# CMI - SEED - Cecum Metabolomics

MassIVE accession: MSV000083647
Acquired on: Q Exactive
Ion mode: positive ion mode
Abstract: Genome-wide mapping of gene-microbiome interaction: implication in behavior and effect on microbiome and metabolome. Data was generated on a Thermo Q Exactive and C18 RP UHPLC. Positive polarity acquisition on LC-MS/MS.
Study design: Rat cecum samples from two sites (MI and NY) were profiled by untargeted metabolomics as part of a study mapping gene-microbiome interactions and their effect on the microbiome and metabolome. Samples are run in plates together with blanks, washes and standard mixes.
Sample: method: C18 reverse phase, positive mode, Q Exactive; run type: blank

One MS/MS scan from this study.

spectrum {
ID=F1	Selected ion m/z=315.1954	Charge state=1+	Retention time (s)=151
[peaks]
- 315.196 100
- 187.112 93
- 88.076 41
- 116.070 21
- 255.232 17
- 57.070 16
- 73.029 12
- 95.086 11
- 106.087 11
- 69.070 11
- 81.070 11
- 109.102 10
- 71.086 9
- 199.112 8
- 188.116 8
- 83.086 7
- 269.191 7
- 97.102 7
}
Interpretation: Ion C20H27O3+, likely [M+H]+ of C20H26O3; structure open.
Ranked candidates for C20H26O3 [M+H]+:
  CC(C)c1ccc2c(c1)C(=O)CC1C(C)(C(=O)O)CCCC21C (0.19)
  something else (0.81)
Peaks:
  m/z 315.196 precursor
  m/z 269.191 C19H25O+
  m/z 199.112 C14H15O+
  m/z 187.112 C13H15O+
  m/z 109.102 C8H13+
  m/z 97.102 C7H13+
  m/z 95.086 C7H11+
  m/z 83.086 C6H11+
  m/z 81.070 C6H9+
  m/z 73.029 C3H5O2+
  m/z 71.086 C5H11+
  m/z 69.070 C5H9+
  m/z 57.070 C4H9+
